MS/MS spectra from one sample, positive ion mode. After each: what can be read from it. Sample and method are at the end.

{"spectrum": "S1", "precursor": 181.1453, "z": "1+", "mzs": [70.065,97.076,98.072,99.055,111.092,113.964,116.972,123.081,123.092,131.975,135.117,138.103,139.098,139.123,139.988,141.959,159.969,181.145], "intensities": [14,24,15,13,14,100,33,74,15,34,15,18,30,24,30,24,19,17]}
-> Best ion formula, uncertain: C9H17N4+. The call may need more than this one scan. Some main peaks are unassigned, so the spectrum may be mixed. Retention time: 7.2 min.

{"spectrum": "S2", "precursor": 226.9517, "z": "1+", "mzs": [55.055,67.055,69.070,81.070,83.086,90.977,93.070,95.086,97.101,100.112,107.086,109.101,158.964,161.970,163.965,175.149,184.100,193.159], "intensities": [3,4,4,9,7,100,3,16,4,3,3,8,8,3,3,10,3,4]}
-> Reads as salt cluster ion (C3HO4F3Na3+). Retention time: 7.1 min.

{"spectrum": "S3", "precursor": 192.1250, "z": "1+", "mzs": [93.070,108.056,109.076,110.071,111.079,111.092,112.087,119.049,124.087,134.072,135.044,135.117,136.087,149.082,150.103,151.098,175.098,192.125], "intensities": [11,12,18,29,12,14,18,33,23,16,17,100,12,46,19,40,12,48], "annotation": ["","C5H6N3+ (C4H8N2 lost)","C6H9N2+ (C3H5N3 lost)","C5H8N3+ (C4H6N2 lost)","","C6H11N2+ (C3H3N3 lost)","C5H10N3+ (C4H4N2 lost)","","C6H10N3+ (C3H4N2 lost)","C7H8N3+ (C2H6N2 lost)","","","C7H10N3+ (C2H4N2 lost)","C7H9N4+ (C2H5N lost)","C8H12N3+ (CH2N2 lost)","C7H11N4+ (C2H3N lost)","C9H11N4+ (NH3 lost)","precursor"]}
-> Best ion formula, uncertain: C9H14N5+. Retention time: 7.2 min.

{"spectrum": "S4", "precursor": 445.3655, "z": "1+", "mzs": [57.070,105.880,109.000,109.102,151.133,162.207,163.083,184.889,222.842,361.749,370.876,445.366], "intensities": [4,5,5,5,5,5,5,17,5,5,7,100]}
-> Composition C27H50NaO3+; not identified further. This ion alone may not settle the call. Retention time: 7.2 min.

{"spectrum": "S5", "precursor": 433.2852, "z": "1+", "mzs": [107.086,119.086,135.081,184.890,188.108,203.118,216.127,216.138,217.141,231.150,232.153,258.185,333.160,375.207,377.223,417.255,418.258,433.286], "intensities": [8,49,19,8,25,34,14,91,8,49,8,9,9,27,18,16,16,100], "annotation": ["C8H11+","C9H11+","C9H11O+","","C12H14NO+","C12H15N2O+","","C14H18NO+","","C14H19N2O+","","C17H24NO+ (C11H13NO lost)","C21H21N2O2+ (C7H16 lost)","C24H27N2O2+ (C4H10 lost)","C24H29N2O2+ (C4H8 lost)","C27H33N2O2+ (CH4 lost)","","precursor"]}
-> [M+H]+ of C28H36N2O2, probably CCOc1ccc2c(c1)C(C)=CC(C)(C)N2c1cc(OCC)cc2c1NC(C)(C)C=C2C. Retention time: 7.2 min.
Chance of each structure for C28H36N2O2 [M+H]+: CCOc1ccc2c(c1)C(C)=CC(C)(C)N2c1cc(OCC)cc2c1NC(C)(C)C=C2C, p=74%; something else, p=26%

{"spectrum": "S6", "precursor": 239.1179, "z": "1+", "mzs": [57.070,69.070,89.060,90.977,93.070,100.112,118.065,121.101,123.081,126.128,133.086,146.060,147.068,148.072,160.076,198.092,211.124,239.118], "intensities": [4,4,12,10,3,9,5,4,8,4,5,29,26,3,5,7,7,100], "annotation": ["C4H9+ (C11H6N2O lost)","C5H9+ (C10H6N2O lost)","","","C7H9+ (C8H6N2O lost)","","C8H8N+ (C7H7NO lost)","","","","","C9H8NO+ (C6H7N lost)","C9H9NO+•","","C10H10NO+ (C5H5N lost)","C13H12NO+ (C2H3N lost)","C14H15N2+ (CO lost)","precursor"]}
-> C15H15N2O+; most likely C15H14N2O as [M+H]+. No structure assigned. This scan alone may not settle the call. Retention time: 7.0 min.
Chance of each structure for C15H14N2O [M+H]+: 1-methyl-3-(pyridin-4-ylmethyl)-3H-indol-2-one, CN1C(=O)C(Cc2ccncc2)c2ccccc21, p=9%; 1-methyl-3-(pyridin-3-ylmethyl)-3H-indol-2-one, CN1C(=O)C(Cc2cccnc2)c2ccccc21, p=3%; something else, p=88%

{"spectrum": "S7", "precursor": 444.4053, "z": "1+", "mzs": [55.055,57.070,59.050,67.055,69.070,71.086,81.070,83.086,85.101,95.086,97.101,101.060,109.101,110.105,111.117,123.117,137.133,151.148], "intensities": [17,31,11,12,69,24,38,48,11,62,53,33,100,11,26,38,21,26], "annotation": ["C4H7+","C4H9+","C3H7O+","C5H7+","C5H9+","C5H11+","C6H9+","C6H11+","C6H13+","C7H11+","C7H13+","C5H9O2+","C8H13+","","C8H15+","C9H15+","C10H17+","C11H19+"]}
-> C26H54NO4+; most likely C26H50O4 as [M+NH4]+. No structure assigned. Retention time: 7.0 min.

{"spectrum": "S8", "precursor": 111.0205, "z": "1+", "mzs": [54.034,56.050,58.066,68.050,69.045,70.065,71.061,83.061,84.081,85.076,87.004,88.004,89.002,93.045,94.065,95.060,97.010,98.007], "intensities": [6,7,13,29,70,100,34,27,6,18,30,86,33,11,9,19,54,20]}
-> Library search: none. No confident formula. Retention time: 7.0 min.

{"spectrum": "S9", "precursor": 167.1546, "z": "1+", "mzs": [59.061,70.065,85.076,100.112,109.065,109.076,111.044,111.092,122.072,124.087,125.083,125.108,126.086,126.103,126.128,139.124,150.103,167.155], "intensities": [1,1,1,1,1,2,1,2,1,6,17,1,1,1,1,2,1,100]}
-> Best ion formula, uncertain: C10H19N2+. The call may need more than this one scan. Retention time: 7.1 min.

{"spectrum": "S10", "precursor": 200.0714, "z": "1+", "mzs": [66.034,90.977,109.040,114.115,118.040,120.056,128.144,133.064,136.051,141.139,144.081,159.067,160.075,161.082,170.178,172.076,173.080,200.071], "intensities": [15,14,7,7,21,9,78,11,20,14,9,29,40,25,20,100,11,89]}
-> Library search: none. No confident formula. Neutral losses: CO to 172.076. Fragments with one fitting formula: 159.067 C8H7N4+, 144.081 C10H10N+, 120.056 C6H6N3+, 66.034 C4H4N+. Retention time: 7.3 min.

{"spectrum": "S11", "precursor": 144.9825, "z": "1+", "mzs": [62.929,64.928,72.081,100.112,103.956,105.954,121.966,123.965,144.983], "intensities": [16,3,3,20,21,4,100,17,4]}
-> Reads as inorganic or metal-containing ion. Retention time: 7.3 min.

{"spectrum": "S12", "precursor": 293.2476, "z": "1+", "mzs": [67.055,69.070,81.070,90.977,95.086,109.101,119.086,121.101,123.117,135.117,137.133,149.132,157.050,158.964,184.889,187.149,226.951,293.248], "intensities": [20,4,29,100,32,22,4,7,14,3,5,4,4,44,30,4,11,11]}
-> Composition C19H33O2+; not identified further. Some main peaks are unassigned, so the spectrum may be mixed. Retention time: 7.1 min.

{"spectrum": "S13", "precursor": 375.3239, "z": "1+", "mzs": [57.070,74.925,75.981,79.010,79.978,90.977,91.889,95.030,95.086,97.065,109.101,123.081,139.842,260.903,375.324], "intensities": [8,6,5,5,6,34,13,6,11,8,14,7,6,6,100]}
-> Composition C23H44NaO2+; not identified further. This ion alone may not settle the call. Retention time: 7.0 min.

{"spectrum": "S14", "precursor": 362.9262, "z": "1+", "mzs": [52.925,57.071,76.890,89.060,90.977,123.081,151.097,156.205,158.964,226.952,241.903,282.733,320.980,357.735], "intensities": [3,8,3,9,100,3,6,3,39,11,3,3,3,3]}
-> Reads as salt cluster ion (C5H5O10Na6+). Retention time: 7.3 min.

{"spectrum": "S15", "precursor": 281.1645, "z": "1+", "mzs": [57.071,60.045,69.070,83.086,97.101,107.052,121.101,123.081,146.061,191.087,225.103,238.110,239.118,240.269,244.743,281.165], "intensities": [14,7,16,9,9,7,9,9,13,7,57,14,20,9,6,100], "annotation": ["C4H9+","C2H6NO+","C5H9+","C6H11+ (C12H10N2O lost)","C7H13+ (C11H8N2O lost)","","","","C9H8NO+ (C9H13N lost)","C15H11+ (C3H10N2O lost)","C14H13N2O+ (C4H8 lost)","C15H14N2O+•","C15H15N2O+ (C3H6 lost)","","","precursor"]}
-> Best ion formula, uncertain: C18H21N2O+. This scan alone may not settle the call. Retention time: 7.3 min.

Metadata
Organism: Mus musculus
Mass spectrometer: Q Exactive
Treatment: mono-colonized with Paraprevotella clara
Material: feces
Study: Mono-Colonized GF Reporter Mice
Accession: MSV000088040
